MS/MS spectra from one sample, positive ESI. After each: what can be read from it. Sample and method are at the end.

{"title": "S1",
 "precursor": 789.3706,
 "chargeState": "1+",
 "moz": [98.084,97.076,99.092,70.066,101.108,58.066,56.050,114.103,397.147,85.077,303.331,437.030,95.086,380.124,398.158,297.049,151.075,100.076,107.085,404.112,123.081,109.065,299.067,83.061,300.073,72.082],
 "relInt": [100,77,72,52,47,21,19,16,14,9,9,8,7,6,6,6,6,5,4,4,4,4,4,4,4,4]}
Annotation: Likely formula C42H52N4O11 ([M+H]+, ion C42H53N4O11+). Retention time: 7.6 min.
Structure candidates for C42H52N4O11 [M+H]+, most likely first: CC(=O)OC1C(C)CC=COC2(C)Oc3c(C)c(O)c4c(c3C2=O)C(=O)C(C=NN2CCN(C)CC2)=C(NC(=O)C(C)=CC=CC(C)C(O)C(C)C(=O)C1C)C4=O (in silico), p=11%; none of these, p=89%
Peak formulas, by exact mass: 380.124: C20H18N3O5+; 151.075: C9H11O2+; 114.103: C5H12N3+; 107.085: C8H11+; 101.108: C5H13N2+; 100.076: C5H10NO+; 99.092: C5H11N2+; 97.076: C5H9N2+; 95.086: C7H11+; 85.077: C4H9N2+; 70.066: C4H8N+; 58.066: C3H8N+; 56.050: C3H6N+

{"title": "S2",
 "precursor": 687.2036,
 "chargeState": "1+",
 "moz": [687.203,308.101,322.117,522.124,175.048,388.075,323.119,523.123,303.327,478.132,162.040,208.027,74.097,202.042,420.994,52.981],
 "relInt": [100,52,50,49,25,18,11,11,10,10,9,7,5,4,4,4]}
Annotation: By mass alone: 74.097 C4H12N+. Tentative formulas, best first: C32H35N2O15+ (87% of fragment height). Retention time: 7.2 min.

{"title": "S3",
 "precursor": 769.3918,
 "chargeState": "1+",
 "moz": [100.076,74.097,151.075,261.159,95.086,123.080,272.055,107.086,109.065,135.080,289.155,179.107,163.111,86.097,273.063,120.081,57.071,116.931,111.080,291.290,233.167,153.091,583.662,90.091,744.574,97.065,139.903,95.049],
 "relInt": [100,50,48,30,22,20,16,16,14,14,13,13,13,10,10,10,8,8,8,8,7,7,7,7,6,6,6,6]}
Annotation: Tentatively CCCNCc1c2c(O)c3c(O)c(C)c4c(c3c1O)C(=O)C(C)(OC=CC(OC)C(C)C(OC(C)=O)C(C)C(O)C(C)C(O)C(C)C=CC=C(C)C(=O)N2)O4 or a related isomer (C41H56N2O12, [M+H]+). This scan alone may not settle the call. Retention time: 7.8 min.
Structure candidates for C41H56N2O12 [M+H]+, most likely first: CCN(CC)C(=O)COc1cc2c(O)c3c(O)c(C)c4c(c13)C(=O)C(C)(OC=CC(OC)C(C)C(O)C(C)C(O)C(C)C(O)C(C)C=CC=C(C)C(=O)N2)O4, p=21%; CCCNCc1c2c(O)c3c(O)c(C)c4c(c3c1O)C(=O)C(C)(OC=CC(OC)C(C)C(OC(C)=O)C(C)C(O)C(C)C(O)C(C)C=CC=C(C)C(=O)N2)O4, p=5%; none of these, p=74%
Peak formulas, by exact mass: 289.155: C16H21N2O3+; 261.159: C15H21N2O2+; 179.107: C11H15O2+; 163.111: C11H15O+; 153.091: C9H13O2+; 151.075: C9H11O2+; 135.080: C9H11O+; 123.080: C8H11O+; 120.081: C8H10N+; 111.080: C7H11O+; 109.065: C7H9O+; 107.086: C8H11+; 100.076: C5H10NO+; 97.065: C6H9O+; 95.086: C7H11+; 95.049: C6H7O+; 90.091: C4H12NO+; 86.097: C5H12N+; 74.097: C4H12N+; 57.071: C4H9+

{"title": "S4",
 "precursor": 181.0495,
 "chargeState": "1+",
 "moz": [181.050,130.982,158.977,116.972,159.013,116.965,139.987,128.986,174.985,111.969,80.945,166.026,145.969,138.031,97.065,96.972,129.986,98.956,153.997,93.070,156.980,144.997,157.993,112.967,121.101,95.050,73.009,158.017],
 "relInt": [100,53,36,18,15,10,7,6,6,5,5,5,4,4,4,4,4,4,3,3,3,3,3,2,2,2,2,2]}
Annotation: Ion formula C9H9O4+; adduct and structure open. This scan alone may not settle the call. Much of the strong signal is not assigned to this ion. Retention time: 6.9 min.

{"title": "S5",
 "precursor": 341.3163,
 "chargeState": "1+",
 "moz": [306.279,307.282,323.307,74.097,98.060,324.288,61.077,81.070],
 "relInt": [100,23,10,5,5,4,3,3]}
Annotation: A weak lead: FA 18:1;O amide of ethylenediamine, C20H40N2O2, [M+H]+. Retention time: 7.0 min.
Peak formulas, by exact mass: 323.307: C20H39N2O+ (loss of H2O); 306.279: C20H36NO+ (loss of H2O + NH3); 98.060: C5H8NO+; 74.097: C4H12N+

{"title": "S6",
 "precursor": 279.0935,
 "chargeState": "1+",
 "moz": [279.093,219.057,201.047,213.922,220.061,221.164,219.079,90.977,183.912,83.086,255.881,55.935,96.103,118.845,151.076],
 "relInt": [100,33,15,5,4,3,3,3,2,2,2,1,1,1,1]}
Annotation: Best ion formula, uncertain: C18H16OP+. Retention time: 7.8 min.

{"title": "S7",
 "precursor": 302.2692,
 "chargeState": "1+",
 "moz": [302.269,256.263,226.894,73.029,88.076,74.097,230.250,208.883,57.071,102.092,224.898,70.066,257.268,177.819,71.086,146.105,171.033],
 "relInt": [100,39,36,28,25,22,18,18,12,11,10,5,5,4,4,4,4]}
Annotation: Best ion formula, uncertain: C17H36NO3+. Retention time: 7.3 min.
Peak formulas, by exact mass: 302.269: precursor; 256.263: C16H34NO+ (loss of CH2O2); 102.092: C5H12NO+; 88.076: C4H10NO+; 74.097: C4H12N+; 73.029: C3H5O2+; 71.086: C5H11+; 70.066: C4H8N+; 57.071: C4H9+

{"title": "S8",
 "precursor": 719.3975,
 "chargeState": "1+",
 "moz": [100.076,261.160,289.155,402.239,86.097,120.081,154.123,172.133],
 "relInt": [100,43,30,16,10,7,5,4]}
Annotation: By mass alone: 120.081 C8H10N+, 100.076 C5H10NO+, 86.097 C5H12N+. Retention time: 7.6 min.

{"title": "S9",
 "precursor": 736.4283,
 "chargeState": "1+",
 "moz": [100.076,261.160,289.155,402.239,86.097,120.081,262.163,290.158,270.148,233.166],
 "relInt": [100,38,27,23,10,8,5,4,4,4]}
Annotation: Tentatively CC(C)CC(NC(=O)C(CCc1ccccc1)NC(=O)CN1CCOCC1)C(=O)NC(Cc1ccccc1)C(=O)NC(CC(C)C)C(=O)C1(CO)CO1 or a related isomer (C40H57N5O8, [M+H]+). Retention time: 6.8 min.
Structure candidates for C40H57N5O8 [M+H]+, most likely first: CC(C)CC(NC(=O)C(CCc1ccccc1)NC(=O)CN1CCOCC1)C(=O)NC(Cc1ccccc1)C(=O)NC(CC(C)C)C(=O)C1(CO)CO1, p=56%; CC(C)CC(NC(=O)C(CCc1ccccc1)NC(=O)CN1CCOCC1)C(=O)NC(Cc1ccccc1)C(=O)NC(CC(C)C)C(=O)C(C)(O)C=O, p=4%; none of these, p=40%
Peak formulas, by exact mass: 402.239: C22H32N3O4+; 289.155: C16H21N2O3+; 261.160: C15H21N2O2+; 120.081: C8H10N+; 100.076: C5H10NO+; 86.097: C5H12N+

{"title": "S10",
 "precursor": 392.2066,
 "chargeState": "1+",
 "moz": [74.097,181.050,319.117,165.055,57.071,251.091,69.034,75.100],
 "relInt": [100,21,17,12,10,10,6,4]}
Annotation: Tentative formulas, best first: C21H30NO6+ (68% of fragment height). Assuming C21H30NO6+: fragment formulas: 319.117 C17H19O6+, 251.091 C13H15O5+, 181.050 C9H9O4+, 165.055 C9H9O3+, 69.034 C4H5O+, 57.071 C4H9+. Retention time: 6.9 min.

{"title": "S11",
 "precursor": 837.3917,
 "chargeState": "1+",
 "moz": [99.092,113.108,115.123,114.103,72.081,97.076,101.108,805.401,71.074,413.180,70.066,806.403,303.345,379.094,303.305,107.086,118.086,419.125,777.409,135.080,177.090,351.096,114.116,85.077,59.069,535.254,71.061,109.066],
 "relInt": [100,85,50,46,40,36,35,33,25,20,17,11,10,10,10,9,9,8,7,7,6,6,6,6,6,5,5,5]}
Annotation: Best ion formula, uncertain: C43H57N4O13+. Retention time: 7.7 min.
Peak formulas, by exact mass: 535.254: C28H39O10+; 419.125: C23H19N2O6+; 303.305: C22H39+; 135.080: C9H11O+; 118.086: C5H12NO2+; 115.123: C6H15N2+; 114.103: C5H12N3+; 113.108: C6H13N2+; 109.066: C7H9O+; 107.086: C8H11+; 101.108: C5H13N2+; 99.092: C5H11N2+; 97.076: C5H9N2+; 85.077: C4H9N2+; 72.081: C4H10N+; 71.061: C3H7N2+; 70.066: C4H8N+

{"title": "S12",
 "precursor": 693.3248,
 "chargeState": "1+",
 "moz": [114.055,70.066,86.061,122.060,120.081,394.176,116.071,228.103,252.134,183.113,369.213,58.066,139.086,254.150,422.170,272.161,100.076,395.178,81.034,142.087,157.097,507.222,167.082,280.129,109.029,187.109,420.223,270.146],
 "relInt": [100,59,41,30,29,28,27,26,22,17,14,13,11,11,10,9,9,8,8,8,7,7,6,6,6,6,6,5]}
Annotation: Likely formula C35H44N6O9 ([M+H]+, ion C35H45N6O9+). This ion alone may not settle the call. Retention time: 7.3 min.
Peak formulas, by exact mass: 420.223: C19H34NO9+; 394.176: C20H22N6O3+•; 280.129: C13H18N3O4+; 272.161: C12H22N3O4+; 270.146: C12H20N3O4+; 254.150: C12H20N3O3+; 252.134: C12H18N3O3+; 228.103: C14H14NO2+; 187.109: C8H15N2O3+; 183.113: C9H15N2O2+; 167.082: C8H11N2O2+; 157.097: C7H13N2O2+; 142.087: C7H12NO2+; 139.086: C7H11N2O+; 122.060: C7H8NO+; 120.081: C8H10N+; 116.071: C5H10NO2+; 114.055: C5H8NO2+; 109.029: C6H5O2+; 100.076: C5H10NO+; 86.061: C4H8NO+; 81.034: C5H5O+; 70.066: C4H8N+; 58.066: C3H8N+

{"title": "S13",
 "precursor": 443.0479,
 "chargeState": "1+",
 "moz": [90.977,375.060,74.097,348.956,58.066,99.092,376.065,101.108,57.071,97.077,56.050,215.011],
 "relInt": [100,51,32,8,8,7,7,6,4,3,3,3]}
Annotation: By mass alone: 101.108 C5H13N2+, 99.092 C5H11N2+, 74.097 C4H12N+. Retention time: 7.7 min.

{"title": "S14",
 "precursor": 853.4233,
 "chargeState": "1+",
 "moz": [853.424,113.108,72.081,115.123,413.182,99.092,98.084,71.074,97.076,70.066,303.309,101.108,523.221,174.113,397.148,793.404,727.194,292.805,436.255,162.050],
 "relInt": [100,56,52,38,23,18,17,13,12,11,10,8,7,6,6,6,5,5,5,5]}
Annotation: Mass differences fit C2H4O2 to 793.404. By mass alone: 115.123 C6H15N2+, 113.108 C6H13N2+, 101.108 C5H13N2+, 99.092 C5H11N2+, 97.076 C5H9N2+. Retention time: 7.1 min.

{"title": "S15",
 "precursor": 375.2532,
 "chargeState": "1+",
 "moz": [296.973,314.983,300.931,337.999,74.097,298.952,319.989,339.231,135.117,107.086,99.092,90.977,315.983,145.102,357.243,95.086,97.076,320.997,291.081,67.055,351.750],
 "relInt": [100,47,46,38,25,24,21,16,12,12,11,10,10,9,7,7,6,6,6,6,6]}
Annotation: Ion formula C23H35O4+; adduct and structure open. This scan alone may not settle the call. Much of the strong signal is not assigned to this ion. Retention time: 7.3 min.

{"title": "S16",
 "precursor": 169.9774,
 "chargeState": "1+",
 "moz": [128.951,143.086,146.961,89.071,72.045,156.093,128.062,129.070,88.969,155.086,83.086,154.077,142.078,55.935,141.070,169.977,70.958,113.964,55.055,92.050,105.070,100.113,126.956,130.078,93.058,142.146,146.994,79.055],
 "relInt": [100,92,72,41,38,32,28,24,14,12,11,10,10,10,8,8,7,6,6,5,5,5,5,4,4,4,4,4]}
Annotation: Reads as inorganic or metal-containing ion. This scan alone may not settle the call. Retention time: 7.8 min.

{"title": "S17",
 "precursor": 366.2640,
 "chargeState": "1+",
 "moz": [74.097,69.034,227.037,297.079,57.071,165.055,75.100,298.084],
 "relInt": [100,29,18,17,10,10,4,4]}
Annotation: Best ion formula, uncertain: C21H36NO4+. Retention time: 7.1 min.
Peak formulas, by exact mass: 165.055: C9H9O3+; 74.097: C4H12N+; 69.034: C4H5O+; 57.071: C4H9+

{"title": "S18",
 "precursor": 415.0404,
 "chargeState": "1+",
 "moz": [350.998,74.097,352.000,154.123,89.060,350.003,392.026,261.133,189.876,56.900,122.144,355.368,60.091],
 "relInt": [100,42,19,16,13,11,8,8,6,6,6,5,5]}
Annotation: By mass alone: 154.123 C9H16NO+, 89.060 C4H9O2+, 74.097 C4H12N+. Retention time: 6.8 min.

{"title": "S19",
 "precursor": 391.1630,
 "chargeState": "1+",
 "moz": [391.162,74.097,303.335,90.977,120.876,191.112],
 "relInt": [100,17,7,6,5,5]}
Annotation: Ion formula C21H24N2NaO4+; adduct and structure open. This ion alone may not settle the call. Retention time: 7.6 min.

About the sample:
MS platform: Q Exactive HF
Preparation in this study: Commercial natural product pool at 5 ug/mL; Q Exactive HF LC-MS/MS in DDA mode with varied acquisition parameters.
Method: DDA, isolation window setting 3
Dose: 5 ug/mL
Material: commercial natural products pool
Dataset: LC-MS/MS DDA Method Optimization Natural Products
